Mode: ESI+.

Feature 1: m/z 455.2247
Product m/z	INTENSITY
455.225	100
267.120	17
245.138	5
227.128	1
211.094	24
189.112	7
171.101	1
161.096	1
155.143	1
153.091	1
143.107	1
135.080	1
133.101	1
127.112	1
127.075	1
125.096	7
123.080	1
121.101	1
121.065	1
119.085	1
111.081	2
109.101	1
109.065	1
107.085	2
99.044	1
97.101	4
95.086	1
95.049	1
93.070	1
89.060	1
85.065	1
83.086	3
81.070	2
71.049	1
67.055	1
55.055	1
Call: Ion formula probably C21H36NaO9+. RT 3.9 min.
Assigned peaks: m/z 455.225 C21H36NaO9+ (precursor); m/z 267.120 C12H20NaO5+; m/z 245.138 C12H21O5+; m/z 211.094 C9H16NaO4+; m/z 189.112 C9H17O4+; m/z 171.101 C9H15O3+; m/z 153.091 C9H13O2+; m/z 143.107 C8H15O2+; m/z 135.080 C9H11O+; m/z 127.075 C7H11O2+; m/z 119.085 C9H11+; m/z 111.081 C7H11O+; m/z 109.101 C8H13+; m/z 109.065 C7H9O+; m/z 107.085 C8H11+; m/z 97.101 C7H13+; m/z 95.086 C7H11+; m/z 93.070 C7H9+; m/z 83.086 C6H11+; m/z 81.070 C6H9+; m/z 71.049 C4H7O+

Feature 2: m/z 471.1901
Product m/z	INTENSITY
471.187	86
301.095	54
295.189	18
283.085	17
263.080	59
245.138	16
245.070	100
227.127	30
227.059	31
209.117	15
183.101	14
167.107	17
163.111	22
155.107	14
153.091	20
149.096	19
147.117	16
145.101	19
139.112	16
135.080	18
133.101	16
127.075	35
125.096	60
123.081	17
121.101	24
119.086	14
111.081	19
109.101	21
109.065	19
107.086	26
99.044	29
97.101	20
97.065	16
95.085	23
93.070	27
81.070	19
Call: Small ions: 147.117 C11H15+, 145.101 C11H13+, 119.086 C9H11+, 109.101 C8H13+, 107.086 C8H11+, 97.101 C7H13+, 95.085 C7H11+, 93.070 C7H9+, 81.070 C6H9+. RT 4.0 min.

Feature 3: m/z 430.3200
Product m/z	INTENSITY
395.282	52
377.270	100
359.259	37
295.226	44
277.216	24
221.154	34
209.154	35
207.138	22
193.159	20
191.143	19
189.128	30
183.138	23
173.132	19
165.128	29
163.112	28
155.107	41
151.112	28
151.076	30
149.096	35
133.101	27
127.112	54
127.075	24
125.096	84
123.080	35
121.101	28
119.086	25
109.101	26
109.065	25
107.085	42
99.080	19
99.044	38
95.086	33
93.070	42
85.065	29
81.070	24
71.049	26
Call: Mass differences fit H2O + NH3 to 395.282. Small ions: 173.132 C13H17+, 119.086 C9H11+, 109.101 C8H13+, 107.085 C8H11+, 95.086 C7H11+, 93.070 C7H9+, 81.070 C6H9+, 71.049 C4H7O+. RT 4.0 min.

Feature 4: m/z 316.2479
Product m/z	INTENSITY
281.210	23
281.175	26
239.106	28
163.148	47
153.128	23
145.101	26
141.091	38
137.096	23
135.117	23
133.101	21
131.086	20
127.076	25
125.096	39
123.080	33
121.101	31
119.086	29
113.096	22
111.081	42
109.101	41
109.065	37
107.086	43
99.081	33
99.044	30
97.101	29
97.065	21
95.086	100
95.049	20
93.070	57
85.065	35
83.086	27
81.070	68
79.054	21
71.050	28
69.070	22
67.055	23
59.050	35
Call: Likely formula C17H30O4 ([M+NH4]+, ion C17H34NO4+). RT 4.0 min.
Assigned peaks: m/z 281.210 C17H29O3+ (loss of H2O + NH3); m/z 163.148 C12H19+; m/z 153.128 C10H17O+; m/z 145.101 C11H13+; m/z 141.091 C8H13O2+; m/z 137.096 C9H13O+; m/z 135.117 C10H15+; m/z 131.086 C10H11+; m/z 127.076 C7H11O2+; m/z 119.086 C9H11+; m/z 113.096 C7H13O+; m/z 111.081 C7H11O+; m/z 109.101 C8H13+; m/z 109.065 C7H9O+; m/z 107.086 C8H11+; m/z 99.081 C6H11O+; m/z 99.044 C5H7O2+; m/z 97.101 C7H13+; m/z 97.065 C6H9O+; m/z 95.086 C7H11+; m/z 95.049 C6H7O+; m/z 93.070 C7H9+; m/z 85.065 C5H9O+; m/z 83.086 C6H11+; m/z 81.070 C6H9+; m/z 79.054 C6H7+; m/z 71.050 C4H7O+; m/z 69.070 C5H9+; m/z 67.055 C5H7+; m/z 59.050 C3H7O+

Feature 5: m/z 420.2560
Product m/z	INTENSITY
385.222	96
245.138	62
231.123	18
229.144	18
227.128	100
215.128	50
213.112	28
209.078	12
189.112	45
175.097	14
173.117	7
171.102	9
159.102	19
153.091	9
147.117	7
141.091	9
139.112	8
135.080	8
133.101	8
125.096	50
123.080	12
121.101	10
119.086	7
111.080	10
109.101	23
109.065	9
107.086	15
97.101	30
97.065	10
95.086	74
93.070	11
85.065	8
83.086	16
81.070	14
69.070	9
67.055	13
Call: Ion formula probably C20H38NO8+. RT 4.0 min.
Assigned peaks: m/z 385.222 C20H33O7+ (loss of H2O + NH3); m/z 245.138 C12H21O5+; m/z 231.123 C11H19O5+; m/z 229.144 C12H21O4+; m/z 227.128 C12H19O4+; m/z 215.128 C11H19O4+; m/z 213.112 C11H17O4+; m/z 189.112 C9H17O4+; m/z 175.097 C8H15O4+; m/z 173.117 C9H17O3+; m/z 171.102 C9H15O3+; m/z 159.102 C8H15O3+; m/z 153.091 C9H13O2+; m/z 147.117 C11H15+; m/z 141.091 C8H13O2+; m/z 139.112 C9H15O+; m/z 135.080 C9H11O+; m/z 119.086 C9H11+; m/z 111.080 C7H11O+; m/z 109.101 C8H13+; m/z 109.065 C7H9O+; m/z 107.086 C8H11+; m/z 97.101 C7H13+; m/z 97.065 C6H9O+; m/z 95.086 C7H11+; m/z 93.070 C7H9+; m/z 85.065 C5H9O+; m/z 83.086 C6H11+; m/z 81.070 C6H9+; m/z 69.070 C5H9+; m/z 67.055 C5H7+

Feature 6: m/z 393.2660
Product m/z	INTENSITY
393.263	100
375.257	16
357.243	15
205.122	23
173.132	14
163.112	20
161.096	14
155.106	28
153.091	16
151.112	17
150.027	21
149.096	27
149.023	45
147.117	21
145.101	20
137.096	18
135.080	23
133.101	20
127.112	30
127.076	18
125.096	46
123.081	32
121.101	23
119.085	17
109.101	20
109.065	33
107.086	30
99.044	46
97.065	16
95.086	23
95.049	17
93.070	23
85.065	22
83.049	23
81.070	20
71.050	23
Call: Ion formula probably C23H37O5+. This scan alone may not settle the call. RT 4.0 min.
Assigned peaks: m/z 393.263 C23H37O5+ (precursor); m/z 357.243 C23H33O3+ (loss of 2 H2O); m/z 205.122 C13H17O2+; m/z 173.132 C13H17+; m/z 163.112 C11H15O+; m/z 161.096 C11H13O+; m/z 155.106 C9H15O2+; m/z 153.091 C9H13O2+; m/z 151.112 C10H15O+; m/z 149.096 C10H13O+; m/z 149.023 C8H5O3+; m/z 147.117 C11H15+; m/z 145.101 C11H13+; m/z 137.096 C9H13O+; m/z 135.080 C9H11O+; m/z 127.112 C8H15O+; m/z 127.076 C7H11O2+; m/z 119.085 C9H11+; m/z 109.101 C8H13+; m/z 109.065 C7H9O+; m/z 107.086 C8H11+; m/z 99.044 C5H7O2+; m/z 97.065 C6H9O+; m/z 95.086 C7H11+; m/z 95.049 C6H7O+; m/z 93.070 C7H9+; m/z 85.065 C5H9O+; m/z 83.049 C5H7O+; m/z 81.070 C6H9+; m/z 71.050 C4H7O+

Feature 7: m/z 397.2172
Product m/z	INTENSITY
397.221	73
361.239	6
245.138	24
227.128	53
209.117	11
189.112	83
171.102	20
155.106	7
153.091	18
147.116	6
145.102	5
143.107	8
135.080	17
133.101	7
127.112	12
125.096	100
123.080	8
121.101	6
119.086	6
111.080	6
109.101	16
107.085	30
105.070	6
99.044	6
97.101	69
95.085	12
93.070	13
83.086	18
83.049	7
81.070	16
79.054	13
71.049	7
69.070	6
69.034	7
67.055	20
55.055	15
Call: Small ions: 147.116 C11H15+, 145.102 C11H13+, 119.086 C9H11+, 109.101 C8H13+, 107.085 C8H11+, 105.070 C8H9+, 97.101 C7H13+, 95.085 C7H11+, 93.070 C7H9+, 83.086 C6H11+, 81.070 C6H9+, 79.054 C6H7+, 69.070 C5H9+, 69.034 C4H5O+, 67.055 C5H7+, 55.055 C4H7+. RT 4.0 min.

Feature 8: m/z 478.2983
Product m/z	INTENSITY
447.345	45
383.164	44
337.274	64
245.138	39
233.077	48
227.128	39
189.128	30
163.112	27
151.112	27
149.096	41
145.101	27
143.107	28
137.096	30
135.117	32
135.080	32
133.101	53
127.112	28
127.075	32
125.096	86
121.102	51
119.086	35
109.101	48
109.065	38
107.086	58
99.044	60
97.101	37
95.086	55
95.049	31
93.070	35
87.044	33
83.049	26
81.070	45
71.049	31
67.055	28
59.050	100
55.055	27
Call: Likely formula C23H40O9 ([M+NH4]+, ion C23H44NO9+). RT 4.0 min.
Assigned peaks: m/z 337.274 C21H37O3+; m/z 245.138 C12H21O5+; m/z 227.128 C12H19O4+; m/z 189.128 C13H17O+; m/z 163.112 C11H15O+; m/z 151.112 C10H15O+; m/z 149.096 C10H13O+; m/z 145.101 C11H13+; m/z 143.107 C8H15O2+; m/z 137.096 C9H13O+; m/z 135.117 C10H15+; m/z 135.080 C9H11O+; m/z 127.112 C8H15O+; m/z 127.075 C7H11O2+; m/z 119.086 C9H11+; m/z 109.101 C8H13+; m/z 109.065 C7H9O+; m/z 107.086 C8H11+; m/z 99.044 C5H7O2+; m/z 97.101 C7H13+; m/z 95.086 C7H11+; m/z 95.049 C6H7O+; m/z 93.070 C7H9+; m/z 87.044 C4H7O2+; m/z 83.049 C5H7O+; m/z 81.070 C6H9+; m/z 71.049 C4H7O+; m/z 67.055 C5H7+; m/z 59.050 C3H7O+; m/z 55.055 C4H7+

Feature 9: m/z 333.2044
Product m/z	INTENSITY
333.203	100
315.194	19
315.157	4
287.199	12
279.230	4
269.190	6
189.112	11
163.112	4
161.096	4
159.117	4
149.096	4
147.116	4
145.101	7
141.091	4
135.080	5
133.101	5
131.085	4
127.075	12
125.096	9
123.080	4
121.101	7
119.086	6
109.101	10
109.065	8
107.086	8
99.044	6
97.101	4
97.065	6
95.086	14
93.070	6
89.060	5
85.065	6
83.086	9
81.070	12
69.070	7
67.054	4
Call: Ion formula probably C18H30NaO4+. Another ion of the same compound would help confirm this. RT 4.0 min.
Assigned peaks: m/z 333.203 C18H30NaO4+ (precursor); m/z 315.194 C18H28NaO3+ (loss of H2O); m/z 287.199 C17H28NaO2+ (loss of CH2O2); m/z 189.112 C9H17O4+; m/z 163.112 C11H15O+; m/z 161.096 C11H13O+; m/z 159.117 C12H15+; m/z 149.096 C10H13O+; m/z 147.116 C11H15+; m/z 145.101 C11H13+; m/z 141.091 C8H13O2+; m/z 135.080 C9H11O+; m/z 131.085 C10H11+; m/z 127.075 C7H11O2+; m/z 119.086 C9H11+; m/z 109.101 C8H13+; m/z 109.065 C7H9O+; m/z 107.086 C8H11+; m/z 99.044 C5H7O2+; m/z 97.101 C7H13+; m/z 97.065 C6H9O+; m/z 95.086 C7H11+; m/z 93.070 C7H9+; m/z 85.065 C5H9O+; m/z 83.086 C6H11+; m/z 81.070 C6H9+; m/z 69.070 C5H9+; m/z 67.054 C5H7+

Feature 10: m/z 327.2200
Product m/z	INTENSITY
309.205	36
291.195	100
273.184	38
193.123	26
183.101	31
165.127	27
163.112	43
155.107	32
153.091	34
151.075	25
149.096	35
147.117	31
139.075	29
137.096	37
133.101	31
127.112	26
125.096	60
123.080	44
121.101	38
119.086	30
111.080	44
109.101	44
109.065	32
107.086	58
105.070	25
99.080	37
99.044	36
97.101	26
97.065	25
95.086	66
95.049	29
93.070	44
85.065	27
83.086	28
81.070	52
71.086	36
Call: Small ions: 147.117 C11H15+, 119.086 C9H11+, 109.101 C8H13+, 107.086 C8H11+, 105.070 C8H9+, 97.101 C7H13+, 95.086 C7H11+, 93.070 C7H9+, 83.086 C6H11+, 81.070 C6H9+, 71.086 C5H11+. RT 4.0 min.

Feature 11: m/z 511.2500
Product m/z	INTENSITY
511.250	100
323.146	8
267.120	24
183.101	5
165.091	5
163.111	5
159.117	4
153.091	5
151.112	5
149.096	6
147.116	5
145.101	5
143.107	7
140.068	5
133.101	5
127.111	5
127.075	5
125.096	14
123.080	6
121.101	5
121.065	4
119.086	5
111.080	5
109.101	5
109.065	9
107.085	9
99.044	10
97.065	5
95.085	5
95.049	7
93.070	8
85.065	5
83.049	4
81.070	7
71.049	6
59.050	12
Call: Ion formula probably C24H40NaO10+. RT 4.0 min.
Assigned peaks: m/z 511.250 C24H40NaO10+ (precursor); m/z 323.146 C15H24NaO6+; m/z 267.120 C12H20NaO5+; m/z 183.101 C10H15O3+; m/z 165.091 C10H13O2+; m/z 163.111 C11H15O+; m/z 159.117 C12H15+; m/z 153.091 C9H13O2+; m/z 151.112 C10H15O+; m/z 149.096 C10H13O+; m/z 147.116 C11H15+; m/z 145.101 C11H13+; m/z 143.107 C8H15O2+; m/z 127.111 C8H15O+; m/z 127.075 C7H11O2+; m/z 121.065 C8H9O+; m/z 119.086 C9H11+; m/z 111.080 C7H11O+; m/z 109.101 C8H13+; m/z 109.065 C7H9O+; m/z 107.085 C8H11+; m/z 99.044 C5H7O2+; m/z 97.065 C6H9O+; m/z 95.085 C7H11+; m/z 95.049 C6H7O+; m/z 93.070 C7H9+; m/z 85.065 C5H9O+; m/z 83.049 C5H7O+; m/z 81.070 C6H9+; m/z 71.049 C4H7O+; m/z 59.050 C3H7O+

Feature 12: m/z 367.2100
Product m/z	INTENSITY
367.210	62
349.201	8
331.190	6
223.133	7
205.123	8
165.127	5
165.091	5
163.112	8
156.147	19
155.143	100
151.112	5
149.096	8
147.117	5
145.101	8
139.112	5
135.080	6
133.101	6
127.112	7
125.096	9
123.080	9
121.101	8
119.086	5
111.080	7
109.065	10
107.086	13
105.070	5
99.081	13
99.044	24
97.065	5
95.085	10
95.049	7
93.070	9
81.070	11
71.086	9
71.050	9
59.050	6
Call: Ion formula probably C20H31O6+. This scan alone may not settle the call. RT 4.0 min.
Assigned peaks: m/z 367.210 C20H31O6+ (precursor); m/z 349.201 C20H29O5+ (loss of H2O); m/z 331.190 C20H27O4+ (loss of 2 H2O); m/z 223.133 C13H19O3+; m/z 205.123 C13H17O2+; m/z 165.127 C11H17O+; m/z 165.091 C10H13O2+; m/z 163.112 C11H15O+; m/z 155.143 C10H19O+; m/z 151.112 C10H15O+; m/z 149.096 C10H13O+; m/z 147.117 C11H15+; m/z 145.101 C11H13+; m/z 139.112 C9H15O+; m/z 135.080 C9H11O+; m/z 127.112 C8H15O+; m/z 119.086 C9H11+; m/z 111.080 C7H11O+; m/z 109.065 C7H9O+; m/z 107.086 C8H11+; m/z 105.070 C8H9+; m/z 99.081 C6H11O+; m/z 99.044 C5H7O2+; m/z 97.065 C6H9O+; m/z 95.085 C7H11+; m/z 95.049 C6H7O+; m/z 93.070 C7H9+; m/z 81.070 C6H9+; m/z 71.086 C5H11+; m/z 71.050 C4H7O+; m/z 59.050 C3H7O+

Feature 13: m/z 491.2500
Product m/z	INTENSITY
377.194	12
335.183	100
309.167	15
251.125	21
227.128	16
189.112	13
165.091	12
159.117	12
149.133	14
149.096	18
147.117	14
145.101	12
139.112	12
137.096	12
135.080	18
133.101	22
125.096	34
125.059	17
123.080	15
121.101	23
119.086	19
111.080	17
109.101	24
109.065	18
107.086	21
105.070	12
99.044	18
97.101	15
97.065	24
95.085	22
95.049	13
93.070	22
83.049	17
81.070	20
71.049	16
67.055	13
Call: Ion formula probably C24H35N4O7+. The call may need more than this one scan. RT 4.1 min.
Assigned peaks: m/z 335.183 C14H27N2O7+; m/z 309.167 C12H25N2O7+; m/z 251.125 C9H19N2O6+; m/z 189.112 C9H17O4+; m/z 165.091 C10H13O2+; m/z 159.117 C12H15+; m/z 149.133 C11H17+; m/z 149.096 C10H13O+; m/z 147.117 C11H15+; m/z 145.101 C11H13+; m/z 139.112 C9H15O+; m/z 137.096 C9H13O+; m/z 135.080 C9H11O+; m/z 125.059 C7H9O2+; m/z 119.086 C9H11+; m/z 111.080 C7H11O+; m/z 109.101 C8H13+; m/z 109.065 C7H9O+; m/z 107.086 C8H11+; m/z 105.070 C8H9+; m/z 99.044 C5H7O2+; m/z 97.101 C7H13+; m/z 97.065 C6H9O+; m/z 95.085 C7H11+; m/z 95.049 C6H7O+; m/z 93.070 C7H9+; m/z 83.049 C5H7O+; m/z 81.070 C6H9+; m/z 71.049 C4H7O+; m/z 67.055 C5H7+

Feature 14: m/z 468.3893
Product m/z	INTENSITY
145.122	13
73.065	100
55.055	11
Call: Ion formula probably C24H54NO7+. RT 4.1 min.
Chance of each structure for C24H50O7 [M+NH4]+: OCCCCOCCCCOCCCCOCCCCOCCCCOCCCCO, p=0.49; none of these, p=0.51
Assigned peaks: m/z 145.122 C8H17O2+; m/z 73.065 C4H9O+; m/z 55.055 C4H7+

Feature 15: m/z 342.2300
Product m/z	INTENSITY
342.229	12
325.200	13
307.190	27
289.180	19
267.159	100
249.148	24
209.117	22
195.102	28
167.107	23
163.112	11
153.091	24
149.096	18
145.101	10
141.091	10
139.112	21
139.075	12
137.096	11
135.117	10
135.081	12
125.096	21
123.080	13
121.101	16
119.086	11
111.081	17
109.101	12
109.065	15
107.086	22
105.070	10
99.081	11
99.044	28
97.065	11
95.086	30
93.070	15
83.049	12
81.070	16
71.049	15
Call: Small ions: 135.117 C10H15+, 119.086 C9H11+, 109.101 C8H13+, 107.086 C8H11+, 105.070 C8H9+, 95.086 C7H11+, 93.070 C7H9+, 81.070 C6H9+. RT 4.1 min.

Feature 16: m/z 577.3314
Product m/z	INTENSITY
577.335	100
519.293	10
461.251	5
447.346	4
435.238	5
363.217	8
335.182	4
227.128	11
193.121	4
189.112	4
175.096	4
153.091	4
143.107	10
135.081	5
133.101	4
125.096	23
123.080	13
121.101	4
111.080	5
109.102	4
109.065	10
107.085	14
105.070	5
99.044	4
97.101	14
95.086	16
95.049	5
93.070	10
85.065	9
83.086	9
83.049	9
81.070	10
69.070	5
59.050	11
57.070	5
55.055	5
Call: Ion formula probably C30H50NaO9+. RT 4.1 min.
Assigned peaks: m/z 577.335 C30H50NaO9+ (precursor); m/z 461.251 C24H38NaO7+; m/z 435.238 C24H35O7+; m/z 363.217 C21H31O5+; m/z 335.182 C17H28NaO5+; m/z 227.128 C12H19O4+; m/z 193.121 C10H18NaO2+; m/z 189.112 C9H17O4+; m/z 175.096 C8H15O4+; m/z 153.091 C9H13O2+; m/z 143.107 C8H15O2+; m/z 135.081 C9H11O+; m/z 111.080 C7H11O+; m/z 109.102 C8H13+; m/z 109.065 C7H9O+; m/z 107.085 C8H11+; m/z 105.070 C8H9+; m/z 99.044 C5H7O2+; m/z 97.101 C7H13+; m/z 95.086 C7H11+; m/z 95.049 C6H7O+; m/z 93.070 C7H9+; m/z 85.065 C5H9O+; m/z 83.086 C6H11+; m/z 83.049 C5H7O+; m/z 81.070 C6H9+; m/z 69.070 C5H9+; m/z 59.050 C3H7O+; m/z 57.070 C4H9+; m/z 55.055 C4H7+

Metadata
Species: Homo sapiens
Mass spectrometer: Q Exactive
Study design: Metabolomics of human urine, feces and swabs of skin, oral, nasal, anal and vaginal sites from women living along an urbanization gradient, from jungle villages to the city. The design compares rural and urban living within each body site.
Sample: clinical group: healthy; method: C18 positive ESI, Q Exactive; extract: ethanol-water (9:1); material: arm skin
Title: Amerindians UrbanizationGradient
MassIVE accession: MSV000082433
